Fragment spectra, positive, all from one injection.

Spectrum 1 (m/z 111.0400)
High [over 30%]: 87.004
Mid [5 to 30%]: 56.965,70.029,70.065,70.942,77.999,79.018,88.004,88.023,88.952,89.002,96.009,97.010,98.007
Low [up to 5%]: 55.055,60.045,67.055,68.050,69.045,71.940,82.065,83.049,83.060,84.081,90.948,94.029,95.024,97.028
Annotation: Unknown. It comes off at 84 s.

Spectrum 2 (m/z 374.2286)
High [over 30%]: 86.096 [C5H12N+],199.181 [C11H23N2O+]
Mid [5 to 30%]: 70.066 [C4H8N+],72.081 [C4H10N+],87.101,148.061 [C5H10NO4+],200.185,227.175 [C12H23N2O2+],232.118 [C10H18NO5+],261.144 [C11H21N2O5+]
Low [up to 5%]: 69.071,74.061,84.045 [C4H6NO+],84.081 [C5H10N+],98.098,102.056,116.072,126.057,129.102,130.052,130.088,136.077,173.132,201.127,214.148,228.182,321.180,339.198
Annotation: [M+H]+ of C17H31N3O6; a weak lead is Ile-Ile-Glu, CCC(C)C(N)C(=O)NC(C(=O)NC(CCC(=O)O)C(=O)O)C(C)CC or something close to it. It comes off at 93 s.
Ranked candidates for C17H31N3O6 [M+H]+: Ile-Ile-Glu, CCC(C)C(N)C(=O)NC(C(=O)NC(CCC(=O)O)C(=O)O)C(C)CC (16%) | Leu-Leu-Glu, CC(C)CC(N)C(=O)NC(CC(C)C)C(=O)NC(CCC(=O)O)C(=O)O (10%) | Ile-Leu-Glu, CCC(C)C(N)C(=O)NC(CC(C)C)C(=O)NC(CCC(=O)O)C(=O)O (7%) | Leu-Ile-Glu, CCC(C)C(NC(=O)C(N)CC(C)C)C(=O)NC(CCC(=O)O)C(=O)O (5%) | other (62%)

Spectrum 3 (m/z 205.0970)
High [over 30%]: 146.060 [C9H8NO+],178.050,188.071 [C11H10NO2+]
Mid [5 to 30%]: 118.065 [C8H8N+],144.081 [C10H10N+],147.064,159.091 [C10H11N2+ tryptophan immonium],179.053,189.074
Low [up to 5%]: 60.045,84.044,84.081,120.081,123.080,126.055 [C6H8NO2+],132.081,138.055 [C7H8NO2+],151.076,170.060,188.107,205.096 [precursor]
Annotation: [M+H]+ of C11H12N2O2, probably Tryptophan, NC(Cc1c[nH]c2ccccc12)C(=O)O. Likely class: Indoles and derivatives. It comes off at 90 s.
Ranked candidates for C11H12N2O2 [M+H]+: Tryptophan, NC(Cc1c[nH]c2ccccc12)C(=O)O (88%) | other (12%)

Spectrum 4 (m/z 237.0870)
High [over 30%]: 120.045 [C7H6NO+],162.055 [C9H8NO2+]
Mid [5 to 30%]: 70.065 [C4H8N+],72.081,84.081 [C5H10N+],86.096,120.081 [C8H10N+],121.029 [C7H5O2+],163.058,213.923
Low [up to 5%]: 55.935,69.071,121.049,129.103,130.088,139.050 [C6H7N2O2+],147.115,166.088,183.915,201.925
Annotation: [M+H]+ of C11H12N2O4, probably 2-[(4-acetamidobenzoyl)amino]acetic acid, CC(=O)Nc1ccc(C(=O)NCC(=O)O)cc1. It comes off at 89 s.
Ranked candidates for C11H12N2O4 [M+H]+: 2-[(4-acetamidobenzoyl)amino]acetic acid, CC(=O)Nc1ccc(C(=O)NCC(=O)O)cc1 (73%) | other (27%)

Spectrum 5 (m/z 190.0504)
High [over 30%]: 162.055 [C9H8NO2+],190.050 [precursor]
Mid [5 to 30%]: 105.963,139.982,146.060 [C9H8NO+],163.058,167.977
Low [up to 5%]: 56.965,86.097,116.966,120.081,121.966
Annotation: [M+H]+ of C10H7NO3, probably Kynurenic acid, O=C(O)c1cc(=O)c2ccccc2[nH]1. This scan alone may not settle the call. It comes off at 94 s.
Ranked candidates for C10H7NO3 [M+H]+: Kynurenic acid, O=C(O)c1cc(=O)c2ccccc2[nH]1 (72%) | other (28%)

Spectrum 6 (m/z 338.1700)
High [over 30%]: 70.065 [C4H8N+],72.081 [C4H10N+],74.060 [C3H8NO+],84.044 [C4H6NO+],84.081 [C5H10N+],86.097 [C5H12N+],100.077 [C5H10NO+],110.071 [C5H8N3+],120.081 [C8H10N+],136.076 [C8H10NO+],145.099,166.086 [C9H12NO2+],173.092 [C7H13N2O3+],193.100 [C15H13+]
Mid [5 to 30%]: 56.050 [C3H6N+],88.040 [C3H6NO2+],102.056 [C4H8NO2+],110.061 [C6H8NO+],116.072 [C5H10NO2+],120.067,121.086,127.088,129.104,130.087 [C6H12NO2+],145.089,182.083,229.100,338.173 [precursor]
Annotation: [M+H]+ of C16H23N3O5; a weak lead is Ala-Thr-Phe, CC(N)C(=O)NC(C(=O)NC(Cc1ccccc1)C(=O)O)C(C)O or something close to it. It comes off at 93 s.
Ranked candidates for C16H23N3O5 [M+H]+: Ala-Thr-Phe, CC(N)C(=O)NC(C(=O)NC(Cc1ccccc1)C(=O)O)C(C)O (11%) | Thr-Ala-Phe, CC(NC(=O)C(N)C(C)O)C(=O)NC(Cc1ccccc1)C(=O)O (4%) | other (85%)

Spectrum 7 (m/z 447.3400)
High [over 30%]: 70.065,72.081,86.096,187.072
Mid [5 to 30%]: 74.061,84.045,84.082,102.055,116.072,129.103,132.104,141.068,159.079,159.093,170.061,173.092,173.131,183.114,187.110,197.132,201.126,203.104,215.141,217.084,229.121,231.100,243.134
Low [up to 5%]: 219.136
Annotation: Small ions: 129.103 C6H13N2O+, 116.072 C5H10NO2+, 102.055 C4H8NO2+, 86.096 C5H12N+, 84.082 C5H10N+, 84.045 C4H6NO+, 74.061 C3H8NO+, 72.081 C4H10N+, 70.065 C4H8N+. It comes off at 93 s.

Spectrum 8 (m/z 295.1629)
High [over 30%]: 86.096 [C5H12N+]
Mid [5 to 30%]: 84.044 [C4H6NO+],87.100,120.081 [C8H10N+],136.076 [C8H10NO+],164.093 [C6H14NO4+],165.055 [C9H9O3+],166.086 [C9H12NO2+],182.082 [C9H12NO3+]
Low [up to 5%]: 56.050,70.065 [C4H8N+],72.081 [C4H10N+],84.081 [C5H10N+],121.086,122.073,129.104,130.052,130.088,139.099,167.093,191.119,208.063,250.110
Annotation: Likely H-Tyr-Leu-OH, CC(C)CC(NC(=O)C(N)Cc1ccc(O)cc1)C(=O)O or a close isomer (C15H22N2O4, [M+H]+). It comes off at 84 s.

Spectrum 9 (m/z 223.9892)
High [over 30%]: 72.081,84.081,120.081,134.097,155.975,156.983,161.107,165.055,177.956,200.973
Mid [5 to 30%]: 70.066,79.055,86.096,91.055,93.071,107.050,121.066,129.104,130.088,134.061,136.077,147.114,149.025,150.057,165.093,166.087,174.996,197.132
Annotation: Likely inorganic or metal-containing ion. This scan alone may not settle the call. It comes off at 89 s.

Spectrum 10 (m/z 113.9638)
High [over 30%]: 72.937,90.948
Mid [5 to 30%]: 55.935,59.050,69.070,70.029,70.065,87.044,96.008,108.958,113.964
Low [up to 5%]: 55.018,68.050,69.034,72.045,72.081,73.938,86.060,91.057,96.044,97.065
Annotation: Reads as iron adduct ion (FeC2H4NO+). It comes off at 89 s.

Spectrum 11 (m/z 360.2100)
High [over 30%]: 86.096 [C5H12N+],199.181 [C11H23N2O+]
Mid [5 to 30%]: 87.100,110.071 [C5H8N3+],116.071 [C5H10NO2+],164.107 [C10H14NO+],200.128 [C10H18NO3+],227.175 [C12H23N2O2+],247.128 [C10H19N2O5+],307.164 [C16H23N2O4+],325.176 [C16H25N2O5+],343.186 [C16H27N2O6+]
Low [up to 5%]: 69.071,70.065 [C4H8N+],72.081,84.081,102.091,140.069,182.118 [C10H16NO2+],200.184,218.139 [C10H20NO4+],228.179,308.167
Annotation: [M+H]+ of C16H29N3O6; a weak lead is Leu-Leu-Asp, CC(C)CC(N)C(=O)NC(CC(C)C)C(=O)NC(CC(=O)O)C(=O)O or something close to it. It comes off at 87 s.
Ranked candidates for C16H29N3O6 [M+H]+: Leu-Leu-Asp, CC(C)CC(N)C(=O)NC(CC(C)C)C(=O)NC(CC(=O)O)C(=O)O (30%) | Leu-Ile-Asp, CCC(C)C(NC(=O)C(N)CC(C)C)C(=O)NC(CC(=O)O)C(=O)O (7%) | Ile-Leu-Asp, CCC(C)C(N)C(=O)NC(CC(C)C)C(=O)NC(CC(=O)O)C(=O)O (5%) | Ile-Ile-Asp, CCC(C)C(N)C(=O)NC(C(=O)NC(CC(=O)O)C(=O)O)C(C)CC (5%) | other (53%)

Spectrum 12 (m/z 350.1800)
High [over 30%]: 120.081 [C8H10N+],350.181 [precursor]
Mid [5 to 30%]: 70.065 [C4H8N+],72.081 [C4H10N+],74.061 [C3H8NO+],84.045 [C4H6NO+],84.082 [C5H10N+],86.096 [C5H12N+],102.055 [C4H8NO2+],136.076 [C8H10NO+],141.066,143.118,159.077,166.086 [C9H12NO2+],171.115 [C13H15+],177.104,182.084,187.072,188.071 [C11H10NO2+],212.113 [C7H18NO6+],223.110,230.124,290.160 [C13H24NO6+]
Low [up to 5%]: 110.072,124.041 [C6H6NO2+],146.062,186.090,232.156
Annotation: Ion formula probably C15H28NO8+. This scan alone may not settle the call. It comes off at 84 s.

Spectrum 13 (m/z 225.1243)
High [over 30%]: 70.066 [C4H8N+],84.081 [C5H10N+],86.096 [C5H12N+],134.097 [C9H12N+],136.077,150.057,161.107 [C10H13N2+]
Mid [5 to 30%]: 69.071 [C5H9+],72.081 [C4H10N+],81.070 [C6H9+],107.050 [C7H7O+],109.102 [C8H13+],113.965,120.082 [C8H10N+],121.066 [C8H9O+],129.103 [C6H13N2O+],130.088,131.976,149.061,162.057,162.113,165.057,167.072,180.067 [C9H10NO3+],180.116,184.971,197.131,203.941
Annotation: Ion C11H17N2O3+, likely [M+H]+ of C11H16N2O3; structure open. This scan alone may not settle the call. It comes off at 85 s.

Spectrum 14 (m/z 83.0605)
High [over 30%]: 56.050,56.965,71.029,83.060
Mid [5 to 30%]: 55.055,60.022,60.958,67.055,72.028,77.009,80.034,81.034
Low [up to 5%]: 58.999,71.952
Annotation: Ion formula probably C4H7N2+. This scan alone may not settle the call. Much of the strong signal is not assigned to this ion. It comes off at 83 s.

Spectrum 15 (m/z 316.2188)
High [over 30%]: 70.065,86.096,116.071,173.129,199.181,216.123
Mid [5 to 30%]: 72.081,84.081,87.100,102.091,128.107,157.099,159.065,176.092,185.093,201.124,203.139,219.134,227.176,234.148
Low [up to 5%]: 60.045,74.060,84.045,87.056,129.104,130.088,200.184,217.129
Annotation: Small ions: 116.071 C5H10NO2+, 86.096 C5H12N+, 84.081 C5H10N+, 72.081 C4H10N+, 70.065 C4H8N+. It comes off at 91 s.

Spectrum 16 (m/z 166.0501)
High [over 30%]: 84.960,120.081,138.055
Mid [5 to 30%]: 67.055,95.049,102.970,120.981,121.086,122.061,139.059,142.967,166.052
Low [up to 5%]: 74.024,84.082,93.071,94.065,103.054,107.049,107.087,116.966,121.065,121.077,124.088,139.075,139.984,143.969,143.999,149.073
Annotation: Ion formula probably C8H8NO3+. The call may need more than this one scan. Much of the strong signal is not assigned to this ion. It comes off at 91 s.

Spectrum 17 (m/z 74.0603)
High [over 30%]: 56.050 [C3H6N+],57.034 [C3H5O+],74.060 [precursor]
Mid [5 to 30%]: 56.965,58.029 [C2H4NO+],59.522,71.030
Low [up to 5%]: 60.022,68.527
Annotation: Ion formula C3H8NO+; adduct and structure open. Possibly formed in the source. It comes off at 85 s.

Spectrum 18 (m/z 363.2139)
High [over 30%]: 70.065 [C4H8N+],72.081 [C4H10N+],86.096 [C5H12N+],150.091 [C9H12NO+],309.180 [C16H25N2O4+]
Mid [5 to 30%]: 57.070 [C4H9+],74.061 [C3H8NO+],84.045 [C4H6NO+],84.082 [C5H10N+],110.072,116.072,120.082,129.103 [C6H13N2O+],138.093,149.025,152.109,168.104,186.113 [C9H16NO3+],200.131,217.138,241.158,263.178,281.192,297.186,310.185,327.196,345.207
Low [up to 5%]: 151.096
Annotation: Ion C16H31N2O7+, likely [M+H]+ of C16H30N2O7; structure open. It comes off at 88 s.

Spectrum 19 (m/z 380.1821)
High [over 30%]: 72.081 [C4H10N+],120.081 [C8H10N+],219.149 [C13H19N2O+]
Mid [5 to 30%]: 70.065 [C4H8N+],74.060 [C3H8NO+],86.097 [C5H12N+],121.086,136.077 [C8H10NO+],166.088,173.131 [C13H17+],189.090,201.127 [C14H17O+],217.085,220.155,247.148,281.112 [C13H17N2O5+]
Low [up to 5%]: 56.050,84.045 [C4H6NO+],84.081,101.072,102.056,110.073,129.067,144.068,171.078,216.100,237.125,247.121
Annotation: Likely Val-Phe-Asp, CC(C)C(N)C(=O)NC(Cc1ccccc1)C(=O)NC(CC(=O)O)C(=O)O or a close isomer (C18H25N3O6, [M+H]+). Likely class: Polypeptides. It comes off at 84 s.
Ranked candidates for C18H25N3O6 [M+H]+: Val-Phe-Asp, CC(C)C(N)C(=O)NC(Cc1ccccc1)C(=O)NC(CC(=O)O)C(=O)O (70%) | other (30%)

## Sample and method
Organism: Mus musculus
Acquired on: Q Exactive
Run details: genotype: Ldlr knockout; health: obstructive sleep apnea model; method: RPLC positive mode Q Exactive; material: feces; medium: high-fat diet; treatment: intermittent hypoxia and hypercapnia; time: age 14 weeks
Title: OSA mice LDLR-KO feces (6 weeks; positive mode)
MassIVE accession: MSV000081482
